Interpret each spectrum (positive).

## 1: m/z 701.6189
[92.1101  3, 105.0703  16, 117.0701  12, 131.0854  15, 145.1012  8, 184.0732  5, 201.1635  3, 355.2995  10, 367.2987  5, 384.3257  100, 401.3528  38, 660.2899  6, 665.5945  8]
Ion formula probably C44H81N2O4+. Likely class: Fatty Acyls. Retention 231 s.
Candidates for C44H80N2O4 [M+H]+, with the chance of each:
  CCCCCCC(O)CCCCCCCCCCC(=O)NCc1cccc(CNC(=O)CCCCCCCCCCC(O)CCCCCC)c1, p=33%
  none of these, p=67%
Annotated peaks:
  145.1012 = C11H13+
  131.0854 = C10H11+
  117.0701 = C9H9+
  105.0703 = C8H9+

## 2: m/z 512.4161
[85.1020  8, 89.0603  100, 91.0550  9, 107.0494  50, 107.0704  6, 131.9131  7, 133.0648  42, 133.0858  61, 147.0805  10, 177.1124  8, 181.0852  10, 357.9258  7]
Ion formula probably C26H58NO8+. This spectrum alone may not be enough to confirm it. Retention 232 s.
Candidates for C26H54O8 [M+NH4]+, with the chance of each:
  Dodecylheptaglycol, CCCCCCCCCCCCOCCOCCOCCOCCOCCOCCOCCO, p=45%
  none of these, p=55%
Annotated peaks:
  177.1124 = C8H17O4+
  147.0805 = C10H11O+
  133.0858 = C6H13O3+
  133.0648 = C9H9O+
  107.0704 = C4H11O3+
  107.0494 = C7H7O+
  91.0550 = C7H7+
  89.0603 = C4H9O2+
  85.1020 = C6H13+

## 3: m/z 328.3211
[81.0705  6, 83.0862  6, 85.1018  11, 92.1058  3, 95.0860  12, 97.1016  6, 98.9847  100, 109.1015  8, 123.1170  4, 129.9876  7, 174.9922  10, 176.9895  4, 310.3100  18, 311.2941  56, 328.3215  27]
The ion is C20H42NO2+. Retention 233 s.

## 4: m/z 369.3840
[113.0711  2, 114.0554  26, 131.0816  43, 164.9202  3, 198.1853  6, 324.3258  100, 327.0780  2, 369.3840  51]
The ion is C23H49N2O+. Retention 233 s.

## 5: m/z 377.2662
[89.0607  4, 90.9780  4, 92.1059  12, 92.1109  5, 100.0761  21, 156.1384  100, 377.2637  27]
By mass alone: 156.1384 C9H18NO+, 100.0761 C5H10NO+. Retention 234 s.

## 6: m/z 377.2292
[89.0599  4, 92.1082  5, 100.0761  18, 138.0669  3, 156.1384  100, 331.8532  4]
By mass alone: 156.1384 C9H18NO+, 100.0761 C5H10NO+. Retention 236 s.

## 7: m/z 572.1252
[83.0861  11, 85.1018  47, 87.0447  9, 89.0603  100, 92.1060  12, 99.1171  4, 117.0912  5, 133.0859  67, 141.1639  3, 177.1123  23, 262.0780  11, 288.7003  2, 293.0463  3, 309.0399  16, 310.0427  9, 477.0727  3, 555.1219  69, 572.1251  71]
By mass alone: 133.0859 C6H13O3+, 89.0603 C4H9O2+, 87.0447 C4H7O2+, 85.1018 C6H13+, 83.0861 C6H11+. Often a marker: 133.0859 (polyethylene glycol unit), 89.0603 (polyethylene glycol unit); isomers are possible. Retention 240 s.

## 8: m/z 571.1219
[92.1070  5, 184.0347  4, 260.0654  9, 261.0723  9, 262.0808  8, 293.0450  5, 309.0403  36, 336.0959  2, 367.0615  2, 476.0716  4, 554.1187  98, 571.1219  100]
Ion formula probably C36H27OS3+. Retention 241 s.

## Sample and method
Source: Homo sapiens
Acquired on: Exactive (Thermo Scientific)
Extract: chloroform/methanol
Strain: HepG2
Treatment: untreated control
Material: hepatoma cells
Dataset: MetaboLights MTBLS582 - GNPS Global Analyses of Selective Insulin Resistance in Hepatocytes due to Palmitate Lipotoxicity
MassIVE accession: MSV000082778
